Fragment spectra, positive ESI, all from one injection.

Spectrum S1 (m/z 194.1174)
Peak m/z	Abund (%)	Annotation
194.1174	100	precursor
135.0440	56	C8H7O2+ (loss of C3H9N)
113.9637	24
131.9742	13
178.0499	8
136.0474	6
150.0547	5	C8H8NO2+ (loss of C3H8)
107.0491	5	C7H7O+ (loss of C4H9NO)
95.0491	3	C6H7O+ (loss of C5H9NO)
167.0705	3
89.0597	2
149.0599	2
111.9682	2
154.9903	1
136.0870	1
90.9477	1
125.9641	1
Best ion formula, uncertain: C11H16NO2+. Confidence 0.79. tR 5.4 min.

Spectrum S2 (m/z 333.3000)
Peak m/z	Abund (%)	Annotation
89.0598	100
91.0542	57	C7H7+
151.0965	57	C6H15O4+
85.1013	43	C6H13+
240.2686	30
129.9875	25
133.0860	17
241.2720	13
92.0585	10
184.8912	8
152.1019	5
90.9774	5
197.9767	4
128.9542	3
90.0637	3
333.2982	3	precursor
99.1175	3
107.0710	2
286.8646	2
309.8804	2
86.1047	2
222.1156	2
113.1332	1
291.8684	1
158.9652	1
265.9628	1
[M+H]+ of C19H40O4; a weak lead is 2-[2-(2-tridecoxyethoxy)ethoxy]ethanol, CCCCCCCCCCCCCOCCOCCOCCO or something close to it. Confidence 0.60. tR 5.5 min.
Ranked candidates for C19H40O4 [M+H]+: 0.60 2-[2-(2-tridecoxyethoxy)ethoxy]ethanol, CCCCCCCCCCCCCOCCOCCOCCO; 0.04 2-[2-[2-(11-methyldodecoxy)ethoxy]ethoxy]ethanol, CC(C)CCCCCCCCCCOCCOCCOCCO; 0.36 not listed

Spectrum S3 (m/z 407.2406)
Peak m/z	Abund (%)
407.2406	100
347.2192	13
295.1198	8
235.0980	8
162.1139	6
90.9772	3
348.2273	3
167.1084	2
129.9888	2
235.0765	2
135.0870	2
Ion formula C21H36NaO6+; adduct and structure open. A better scan would help confirm this. tR 5.4 min.

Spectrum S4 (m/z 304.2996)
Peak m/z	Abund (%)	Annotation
304.2992	100	precursor
91.0542	52	C7H7+
212.2372	25	C14H30N+ (loss of C7H8)
213.2407	5
92.0576	4
90.9766	1
[M]+ of C21H38N; a weak lead is Benzododecinium, CCCCCCCCCCCC[N+](C)(C)Cc1ccccc1 or something close to it. Confidence 0.67. tR 5.2 min.
Ranked candidates for C21H38N [M]+: 0.67 Benzododecinium, CCCCCCCCCCCC[N+](C)(C)Cc1ccccc1; 0.33 not listed

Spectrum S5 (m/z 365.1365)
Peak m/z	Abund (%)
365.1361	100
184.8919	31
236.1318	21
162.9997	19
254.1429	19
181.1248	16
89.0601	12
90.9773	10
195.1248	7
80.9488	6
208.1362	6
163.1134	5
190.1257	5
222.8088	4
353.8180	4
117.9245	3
Best ion formula, uncertain: C20H22NaO5+. This ion alone may not settle the call. tR 5.2 min.

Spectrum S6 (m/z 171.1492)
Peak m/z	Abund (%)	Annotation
171.1491	100	precursor
89.0709	77	C3H9N2O+ (loss of C6H10)
83.0856	14	C6H11+ (loss of C3H8N2O)
149.9406	7
100.1132	5
113.0609	4
131.9303	2
90.9040	2
90.0751	1
145.0987	1
84.0454	1
C9H19N2O+; most likely C9H18N2O as [M+H]+. No structure assigned. A better scan would help confirm this. Confidence 0.87. tR 5.3 min.
Ranked candidates for C9H18N2O [M+H]+: 0.11 1-Cyclohexyl-3-ethylurea, CCNC(=O)NC1CCCCC1; 0.89 not listed

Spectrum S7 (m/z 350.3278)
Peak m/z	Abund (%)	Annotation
151.0965	100	C6H15O4+
89.0597	76
85.1013	58	C6H13+
333.3002	24	C19H41O4+ (loss of NH3)
133.0859	24
304.2599	10
152.0999	8
334.3014	6
113.1324	5	C8H17+
107.0702	5	C4H11O3+
99.1169	5	C7H15+
311.2604	4
184.8916	3
227.2035	3
86.1052	3
90.0638	3
185.1548	2
305.2660	2
127.1490	2
235.2088	1
129.9886	1
111.1174	1
109.1023	1
90.9772	1
[M+NH4]+ of C19H40O4; a weak lead is 2-[2-(2-tridecoxyethoxy)ethoxy]ethanol, CCCCCCCCCCCCCOCCOCCOCCO or something close to it. Likely class: Organooxygen compounds. Confidence 0.57. tR 5.5 min.
Ranked candidates for C19H40O4 [M+NH4]+: 0.57 2-[2-(2-tridecoxyethoxy)ethoxy]ethanol, CCCCCCCCCCCCCOCCOCCOCCO; 0.43 not listed

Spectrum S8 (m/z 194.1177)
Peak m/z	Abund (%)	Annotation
194.1175	100	precursor
135.0441	53	C8H7O2+ (loss of C3H9N)
113.9637	16
178.0499	9
131.9743	8
150.0549	5	C8H8NO2+ (loss of C3H8)
136.0475	5
167.0703	4
107.0491	4	C7H7O+ (loss of C4H9NO)
95.0492	3	C6H7O+ (loss of C5H9NO)
149.0598	1
154.9900	1
146.0965	1
89.0598	1
111.9685	1
125.9649	1
C11H16NO2+; most likely C11H15NO2 as [M+H]+. No structure assigned. Confidence 0.73. tR 5.2 min.

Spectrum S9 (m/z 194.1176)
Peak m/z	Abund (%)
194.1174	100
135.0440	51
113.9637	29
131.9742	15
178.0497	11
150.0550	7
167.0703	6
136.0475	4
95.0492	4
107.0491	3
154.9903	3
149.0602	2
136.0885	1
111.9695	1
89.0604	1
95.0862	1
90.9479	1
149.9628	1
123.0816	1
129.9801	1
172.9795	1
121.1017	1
C11H16NO2+; most likely C11H15NO2 as [M+H]+. No structure assigned. tR 5.3 min.

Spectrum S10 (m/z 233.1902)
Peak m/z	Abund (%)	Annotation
233.1900	100	precursor
217.1588	12	C15H21O+ (loss of CH4)
218.1622	2
179.1090	1
161.0982	1
124.0882	1
C16H25O+; most likely C16H24O as [M+H]+. No structure assigned. Confidence 0.81. tR 5.3 min.
Ranked candidates for C16H24O [M+H]+: 0.11 1-(3,5-ditert-butylphenyl)ethanone, CC(=O)c1cc(C(C)(C)C)cc(C(C)(C)C)c1; 0.04 p-Octylacetophenone, CCCCCCCCc1ccc(C(C)=O)cc1; 0.85 not listed

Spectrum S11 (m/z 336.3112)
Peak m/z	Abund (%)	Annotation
151.0965	100	C6H15O4+
89.0598	75
85.1012	37	C6H13+
184.8892	27
133.0876	24
319.2849	20	C18H39O4+ (loss of NH3)
90.9775	16
297.2431	14
95.0862	10	C7H11+
320.2937	10
97.1016	6	C7H13+
162.9995	5
152.1013	5
81.0708	5	C6H9+
251.2156	5
252.2169	4
149.0719	4
158.9662	4
123.1181	3
90.0635	3
99.1181	3
111.1176	3
176.8937	3
80.9486	3
164.0726	3
296.1525	3
314.3605	3
278.8457	3
Likely Triethylene Glycol Monododecyl Ether, CCCCCCCCCCCCOCCOCCOCCO or a close isomer (C18H38O4, [M+NH4]+). A better scan would help confirm this. Confidence 0.73. tR 5.4 min.
Ranked candidates for C18H38O4 [M+NH4]+: 0.73 Triethylene Glycol Monododecyl Ether, CCCCCCCCCCCCOCCOCCOCCO; 0.03 2-[2-[2-(3-methylundecoxy)ethoxy]ethoxy]ethanol, CCCCCCCCC(C)CCOCCOCCOCCO; 0.24 not listed

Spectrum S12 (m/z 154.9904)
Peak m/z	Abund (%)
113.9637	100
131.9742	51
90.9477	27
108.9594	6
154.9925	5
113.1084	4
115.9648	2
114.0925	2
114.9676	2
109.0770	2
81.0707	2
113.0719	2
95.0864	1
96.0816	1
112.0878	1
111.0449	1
Reads as inorganic or metal-containing ion. Confidence 0.80. tR 5.4 min.

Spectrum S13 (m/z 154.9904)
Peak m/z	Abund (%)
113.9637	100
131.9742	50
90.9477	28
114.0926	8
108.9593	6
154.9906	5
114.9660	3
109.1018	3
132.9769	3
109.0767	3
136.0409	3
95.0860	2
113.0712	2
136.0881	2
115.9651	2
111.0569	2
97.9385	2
Reads as inorganic or metal-containing ion. Confidence 0.80. tR 5.2 min.

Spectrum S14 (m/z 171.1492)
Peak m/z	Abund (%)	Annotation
171.1492	100	precursor
89.0710	78	C3H9N2O+ (loss of C6H10)
83.0856	12	C6H11+ (loss of C3H8N2O)
149.9403	10
100.1121	9	C6H14N+ (loss of C3H5NO)
131.9313	4
130.0629	3
90.9043	3
90.0751	3
128.1444	1
130.0519	1
90.0694	1
145.0986	1
C9H19N2O+; most likely C9H18N2O as [M+H]+. No structure assigned. Confidence 0.89. tR 5.6 min.
Ranked candidates for C9H18N2O [M+H]+: 0.12 1-Cyclohexyl-3-ethylurea, CCNC(=O)NC1CCCCC1; 0.88 not listed

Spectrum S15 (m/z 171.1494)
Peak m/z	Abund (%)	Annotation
171.1492	100	precursor
89.0710	82	C3H9N2O+ (loss of C6H10)
83.0857	14	C6H11+ (loss of C3H8N2O)
149.9424	5
100.1131	4	C6H14N+ (loss of C3H5NO)
90.0750	3
150.0155	2
88.9533	2
130.0515	2
122.0202	1
148.9783	1
131.9314	1
99.0088	1
107.9511	1
130.0618	1
90.9043	1
C9H19N2O+; most likely C9H18N2O as [M+H]+. No structure assigned. A better scan would help confirm this. Confidence 0.87. tR 5.2 min.
Ranked candidates for C9H18N2O [M+H]+: 0.11 1-Cyclohexyl-3-ethylurea, CCNC(=O)NC1CCCCC1; 0.89 not listed

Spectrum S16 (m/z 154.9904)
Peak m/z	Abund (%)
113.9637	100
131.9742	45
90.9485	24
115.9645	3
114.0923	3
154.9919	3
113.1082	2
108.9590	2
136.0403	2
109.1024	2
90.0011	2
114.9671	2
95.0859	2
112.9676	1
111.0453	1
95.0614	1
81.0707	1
Reads as inorganic or metal-containing ion. Confidence 0.80. tR 5.3 min.

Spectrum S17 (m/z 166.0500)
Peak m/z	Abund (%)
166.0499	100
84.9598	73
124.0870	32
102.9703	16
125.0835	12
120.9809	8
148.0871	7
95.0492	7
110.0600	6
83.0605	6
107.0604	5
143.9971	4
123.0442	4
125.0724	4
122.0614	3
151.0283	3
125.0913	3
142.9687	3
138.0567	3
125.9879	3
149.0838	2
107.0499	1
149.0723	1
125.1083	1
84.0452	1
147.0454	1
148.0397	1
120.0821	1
Ion formula C8H8NO3+; adduct and structure open. A better scan would help confirm this. Some main peaks are unassigned, so the spectrum may be mixed. tR 5.2 min.

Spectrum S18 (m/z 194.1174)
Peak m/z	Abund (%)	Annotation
194.1174	100	precursor
135.0440	58	C8H7O2+ (loss of C3H9N)
113.9637	35
131.9742	18
178.0499	10
150.0548	6	C8H8NO2+ (loss of C3H8)
136.0477	5
89.0597	5
136.0866	4
107.0501	3	C7H7O+ (loss of C4H9NO)
111.9693	3
149.0615	3
167.0724	3
154.9921	2
95.0499	2
152.1193	1
153.1147	1
90.9482	1
125.0828	1
135.0929	1
146.0979	1
172.9790	1
133.0871	1
129.9803	1
136.0780	1
151.0989	1
149.9626	1
152.0829	1
C11H16NO2+; most likely C11H15NO2 as [M+H]+. No structure assigned. Confidence 0.72. tR 5.6 min.

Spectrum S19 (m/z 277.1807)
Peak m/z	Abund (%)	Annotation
277.1794	100	precursor
235.1692	94	C15H23O2+ (loss of C2H2O)
236.1726	19
179.1066	11	C11H15O2+ (loss of C6H10O)
165.0550	3
147.0442	3
105.0695	2
221.1172	2
149.0233	2
219.1378	2
233.1319	2
180.1098	2
219.0574	2
91.0540	2
C17H25O3+; most likely C17H24O3 as [M+H]+. No structure assigned. Confidence 0.72. tR 5.3 min.
Ranked candidates for C17H24O3 [M+H]+: 0.09 (3,6-ditert-butyl-2-formylphenyl) acetate, CC(=O)Oc1c(C(C)(C)C)ccc(C(C)(C)C)c1C=O; 0.04 (2,6-ditert-butyl-4-formylphenyl) acetate, CC(=O)Oc1c(C(C)(C)C)cc(C=O)cc1C(C)(C)C; 0.03 CC(=O)OC=C1C=C(C(C)(C)C)C(=O)C(C(C)(C)C)=C1; 0.84 not listed

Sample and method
Sample origin: Zea mays with Bacillus subtilis
Mass spectrometer: Q-Exactive
Preparation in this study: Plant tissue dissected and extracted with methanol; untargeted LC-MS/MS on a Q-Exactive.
This injection: extract: methanol; material: corn plant tissue; treatment: Bacillus subtilis inoculation
Project: Corn-Bacillus Interaction V
